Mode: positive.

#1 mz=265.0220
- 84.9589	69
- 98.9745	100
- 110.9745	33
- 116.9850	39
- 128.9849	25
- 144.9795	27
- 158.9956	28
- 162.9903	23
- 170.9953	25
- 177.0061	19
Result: Likely calcium adduct ion: CaC7H13O8+. Estimated probability 0.84. Elutes at 17.6 min.

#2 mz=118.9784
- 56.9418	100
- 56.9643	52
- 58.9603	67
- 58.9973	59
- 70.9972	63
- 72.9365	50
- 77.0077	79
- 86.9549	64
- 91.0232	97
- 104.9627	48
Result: Likely iron adduct ion: FeC2H7O2+. A better scan would help confirm this. Estimated probability 0.95. Elutes at 17.5 min.

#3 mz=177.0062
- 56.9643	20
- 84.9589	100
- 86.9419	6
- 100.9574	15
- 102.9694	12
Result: Likely inorganic or metal-containing ion. Estimated probability 0.80. Elutes at 17.5 min.

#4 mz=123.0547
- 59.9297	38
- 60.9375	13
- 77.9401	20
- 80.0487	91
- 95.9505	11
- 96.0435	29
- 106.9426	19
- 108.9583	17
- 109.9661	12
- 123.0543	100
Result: Ion formula probably C6H7N2O+. This spectrum alone may not be enough to confirm it. Elutes at 17.5 min.

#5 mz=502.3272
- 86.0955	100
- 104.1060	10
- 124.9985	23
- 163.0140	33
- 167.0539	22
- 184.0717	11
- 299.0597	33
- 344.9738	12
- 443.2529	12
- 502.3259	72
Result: Fragments: 163.0140 C5H8O4P+, 124.9985 C2H6O4P+, 86.0955 C5H12N+. Ion formula probably C26H49NO6P+. Estimated probability 0.75. Elutes at 17.5 min.

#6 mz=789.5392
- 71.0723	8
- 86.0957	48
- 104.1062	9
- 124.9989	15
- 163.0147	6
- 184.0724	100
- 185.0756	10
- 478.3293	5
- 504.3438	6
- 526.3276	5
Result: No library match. No formula scored well. Low-mass fragments fit 104.1062 C5H14NO+, 86.0957 C5H12N+. Elutes at 17.5 min.

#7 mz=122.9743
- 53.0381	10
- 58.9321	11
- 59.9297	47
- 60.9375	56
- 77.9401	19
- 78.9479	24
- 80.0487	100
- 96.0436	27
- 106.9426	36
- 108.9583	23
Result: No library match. No formula scored well. Elutes at 17.6 min.

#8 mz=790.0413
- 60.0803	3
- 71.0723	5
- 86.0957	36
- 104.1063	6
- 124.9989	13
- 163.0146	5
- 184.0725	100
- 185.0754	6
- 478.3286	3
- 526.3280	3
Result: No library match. No formula scored well. Low-mass fragments fit 104.1063 C5H14NO+, 86.0957 C5H12N+. Elutes at 17.5 min.

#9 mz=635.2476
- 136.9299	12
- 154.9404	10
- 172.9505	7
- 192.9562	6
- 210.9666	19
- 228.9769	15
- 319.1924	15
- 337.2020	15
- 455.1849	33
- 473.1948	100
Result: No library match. No formula scored well. Mass differences fit C6H10O5 to 473.1948, C6H12O6 to 455.1849. Elutes at 17.5 min.

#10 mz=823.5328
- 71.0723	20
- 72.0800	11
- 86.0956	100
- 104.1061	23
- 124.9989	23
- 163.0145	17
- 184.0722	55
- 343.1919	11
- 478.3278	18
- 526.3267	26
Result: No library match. No formula scored well. Low-mass fragments fit 104.1061 C5H14NO+, 86.0956 C5H12N+, 72.0800 C4H10N+. Elutes at 17.6 min.

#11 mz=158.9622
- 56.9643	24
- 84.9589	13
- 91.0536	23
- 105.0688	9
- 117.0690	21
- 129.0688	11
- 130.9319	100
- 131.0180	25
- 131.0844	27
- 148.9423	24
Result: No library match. No formula scored well. Elutes at 17.5 min.

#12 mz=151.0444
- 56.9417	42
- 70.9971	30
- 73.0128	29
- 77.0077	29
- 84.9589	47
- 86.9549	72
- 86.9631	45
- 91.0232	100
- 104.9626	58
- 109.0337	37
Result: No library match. No formula scored well. Mass differences fit C2H2O to 109.0337, C2H4O2 to 91.0232. Elutes at 17.5 min.

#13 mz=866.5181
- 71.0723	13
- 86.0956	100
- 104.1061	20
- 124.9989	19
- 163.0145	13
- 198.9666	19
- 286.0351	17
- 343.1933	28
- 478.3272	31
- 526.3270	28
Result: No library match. No formula scored well. Low-mass fragments fit 104.1061 C5H14NO+, 86.0956 C5H12N+. Elutes at 17.5 min.

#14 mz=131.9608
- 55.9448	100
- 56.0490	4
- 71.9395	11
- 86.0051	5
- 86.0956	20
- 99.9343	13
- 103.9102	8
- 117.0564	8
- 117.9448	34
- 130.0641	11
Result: Likely inorganic or metal-containing ion. A better scan would help confirm this. Estimated probability 0.78. Elutes at 17.6 min.

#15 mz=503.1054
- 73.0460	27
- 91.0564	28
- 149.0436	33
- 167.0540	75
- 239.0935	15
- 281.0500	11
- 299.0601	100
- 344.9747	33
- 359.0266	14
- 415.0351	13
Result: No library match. No formula scored well. Low-mass fragments fit 149.0436 C5H9O5+. Elutes at 17.6 min.

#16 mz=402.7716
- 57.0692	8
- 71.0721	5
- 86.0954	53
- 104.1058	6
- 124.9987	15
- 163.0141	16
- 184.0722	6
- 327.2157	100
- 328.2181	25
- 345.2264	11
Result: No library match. No formula scored well. Low-mass fragments fit 104.1058 C5H14NO+, 86.0954 C5H12N+, 57.0692 C4H9+. Elutes at 17.5 min.

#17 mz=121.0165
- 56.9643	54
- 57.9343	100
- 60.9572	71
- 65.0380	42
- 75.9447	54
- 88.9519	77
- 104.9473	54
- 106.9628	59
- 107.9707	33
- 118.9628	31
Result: Likely inorganic or metal-containing ion. Estimated probability 0.80. Elutes at 17.5 min.

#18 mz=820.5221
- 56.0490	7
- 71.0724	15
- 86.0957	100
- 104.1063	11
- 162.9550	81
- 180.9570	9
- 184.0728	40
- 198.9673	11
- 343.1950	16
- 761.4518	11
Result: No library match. No formula scored well. Low-mass fragments fit 104.1063 C5H14NO+, 86.0957 C5H12N+, 56.0490 C3H6N+. Elutes at 17.5 min.

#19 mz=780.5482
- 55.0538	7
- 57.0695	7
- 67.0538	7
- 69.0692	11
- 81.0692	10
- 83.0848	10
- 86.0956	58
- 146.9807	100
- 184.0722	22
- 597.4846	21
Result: Ion C42H80NNaO8P+, likely [M+Na]+ of C42H80NO8P; structure open. Class: Glycerophospholipids. Estimated probability 0.81. Elutes at 17.5 min.

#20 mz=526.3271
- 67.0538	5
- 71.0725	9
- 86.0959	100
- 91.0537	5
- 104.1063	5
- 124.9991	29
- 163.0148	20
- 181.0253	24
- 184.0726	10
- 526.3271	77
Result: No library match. Candidate ion formulas, none certain: C28H49NO6P+, score 0.62. If right, neutral C28H48NO6P, [M+H]+. Low-mass fragments fit 91.0537 C7H7+, 86.0959 C5H12N+. Elutes at 17.5 min.

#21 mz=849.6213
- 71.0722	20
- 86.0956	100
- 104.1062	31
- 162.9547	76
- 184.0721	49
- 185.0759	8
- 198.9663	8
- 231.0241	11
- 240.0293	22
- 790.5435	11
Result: A weak lead: SM 42:3;O2, C47H91N2O6P, [M+K]+. This ion alone may not settle the call. Estimated probability 0.54. Elutes at 17.5 min.

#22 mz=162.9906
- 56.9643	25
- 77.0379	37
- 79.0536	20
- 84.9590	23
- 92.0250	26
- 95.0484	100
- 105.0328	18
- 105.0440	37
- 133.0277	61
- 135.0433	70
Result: Likely calcium adduct ion: CaC3H7O5+. Estimated probability 0.51. Elutes at 17.5 min.

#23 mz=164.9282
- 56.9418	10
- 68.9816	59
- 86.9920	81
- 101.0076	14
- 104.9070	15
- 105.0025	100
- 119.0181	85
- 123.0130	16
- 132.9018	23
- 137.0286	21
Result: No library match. No formula scored well. Mass differences fit CH4O to 132.9018, C2H4O2 to 104.9070. Elutes at 17.5 min.

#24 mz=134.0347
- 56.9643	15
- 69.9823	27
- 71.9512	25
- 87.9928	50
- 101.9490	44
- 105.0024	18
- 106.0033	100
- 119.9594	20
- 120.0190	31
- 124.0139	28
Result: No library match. No formula scored well. Mass differences fit C2H4 to 106.0033, C2H6O to 87.9928. Elutes at 17.6 min.

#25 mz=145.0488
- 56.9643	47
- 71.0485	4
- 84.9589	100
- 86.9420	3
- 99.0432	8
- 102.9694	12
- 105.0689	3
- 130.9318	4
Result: Composition C6H9O4+; not identified further. A better scan would help confirm this. Some main peaks are unassigned, so the spectrum may be mixed. Elutes at 17.5 min.

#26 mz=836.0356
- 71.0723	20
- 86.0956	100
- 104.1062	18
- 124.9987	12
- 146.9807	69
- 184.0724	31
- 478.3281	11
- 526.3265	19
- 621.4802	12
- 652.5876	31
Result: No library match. No formula scored well. Low-mass fragments fit 104.1062 C5H14NO+, 86.0956 C5H12N+. Elutes at 17.6 min.

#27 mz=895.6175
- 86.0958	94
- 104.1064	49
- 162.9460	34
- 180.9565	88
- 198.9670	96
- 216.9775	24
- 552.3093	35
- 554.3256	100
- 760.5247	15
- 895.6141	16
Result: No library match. No formula scored well. Low-mass fragments fit 104.1064 C5H14NO+, 86.0958 C5H12N+. Elutes at 17.4 min.

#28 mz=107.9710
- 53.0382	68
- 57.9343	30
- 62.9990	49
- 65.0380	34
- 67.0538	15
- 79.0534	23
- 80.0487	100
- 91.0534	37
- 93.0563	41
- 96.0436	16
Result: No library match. No formula scored well. Elutes at 17.6 min.

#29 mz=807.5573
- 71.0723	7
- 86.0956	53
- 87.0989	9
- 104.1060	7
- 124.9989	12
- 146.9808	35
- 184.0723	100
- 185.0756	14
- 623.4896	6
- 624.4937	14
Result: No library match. No formula scored well. Low-mass fragments fit 104.1060 C5H14NO+, 86.0956 C5H12N+. Elutes at 17.6 min.

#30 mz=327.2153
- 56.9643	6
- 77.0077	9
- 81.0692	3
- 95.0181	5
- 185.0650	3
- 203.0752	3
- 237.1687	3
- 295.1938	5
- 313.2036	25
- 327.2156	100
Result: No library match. No formula scored well. Low-mass fragments fit 81.0692 C6H9+. Elutes at 17.5 min.

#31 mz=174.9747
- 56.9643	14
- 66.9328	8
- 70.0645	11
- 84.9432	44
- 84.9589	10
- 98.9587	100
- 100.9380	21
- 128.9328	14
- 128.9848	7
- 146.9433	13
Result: Likely inorganic or metal-containing ion. Estimated probability 0.80. Elutes at 17.5 min.

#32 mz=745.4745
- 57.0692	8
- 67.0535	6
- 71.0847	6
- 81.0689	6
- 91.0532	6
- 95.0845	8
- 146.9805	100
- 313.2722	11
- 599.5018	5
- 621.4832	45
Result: Ion formula probably C41H71NaO8P+. This ion alone may not settle the call. Estimated probability 0.51. Elutes at 17.5 min.

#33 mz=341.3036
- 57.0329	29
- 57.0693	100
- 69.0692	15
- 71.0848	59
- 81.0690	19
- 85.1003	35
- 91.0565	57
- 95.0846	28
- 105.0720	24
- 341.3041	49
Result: Fragments: 95.0846 C7H11+, 85.1003 C6H13+, 81.0690 C6H9+, 71.0848 C5H11+, 57.0693 C4H9+, 57.0329 C3H5O+. Likely the lipid MG 18:0 (C21H42O4, [M+H-H2O]+). Estimated probability 0.83. Elutes at 17.6 min.

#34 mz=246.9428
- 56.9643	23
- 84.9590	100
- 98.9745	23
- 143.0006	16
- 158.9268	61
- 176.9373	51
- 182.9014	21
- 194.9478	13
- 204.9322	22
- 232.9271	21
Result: Likely inorganic or metal-containing ion. Estimated probability 0.80. Elutes at 17.5 min.

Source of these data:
Source: Homo sapiens
Instrument: Orbitrap Fusion Lumos
Material: plasma (NIST RM 8231 suite)
Group: suite 3 material A
Extract: cold ethanol protein precipitation
Method: C18 HSS T3, positive mode
Study: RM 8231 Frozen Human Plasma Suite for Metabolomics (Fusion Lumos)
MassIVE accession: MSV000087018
